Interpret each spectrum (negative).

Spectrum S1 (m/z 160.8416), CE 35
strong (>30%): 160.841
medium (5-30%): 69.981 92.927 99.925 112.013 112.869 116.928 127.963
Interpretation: Likely inorganic or metal-containing ion. Eluted at 13.2 min.

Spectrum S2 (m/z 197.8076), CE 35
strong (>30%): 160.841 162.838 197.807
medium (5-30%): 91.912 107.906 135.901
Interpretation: Likely inorganic or metal-containing ion. Eluted at 13.2 min.

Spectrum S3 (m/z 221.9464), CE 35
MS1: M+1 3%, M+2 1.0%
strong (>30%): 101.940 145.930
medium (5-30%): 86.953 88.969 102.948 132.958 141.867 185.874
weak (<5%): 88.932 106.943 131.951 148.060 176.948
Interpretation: Likely inorganic or metal-containing ion. Eluted at 13.3 min.

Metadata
Organism: Homo sapiens
Mass spectrometer: Thermo Fusion Tribrid Orbitrap
Preparation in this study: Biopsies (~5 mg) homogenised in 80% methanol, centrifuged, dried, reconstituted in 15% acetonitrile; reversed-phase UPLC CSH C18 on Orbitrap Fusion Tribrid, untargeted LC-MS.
Material: colon biopsy
Clinical group: ulcerative colitis
Treatment: before FMT-AID
Sample metadata: factor: Pre-FMT; sample source: Biopsy
Title: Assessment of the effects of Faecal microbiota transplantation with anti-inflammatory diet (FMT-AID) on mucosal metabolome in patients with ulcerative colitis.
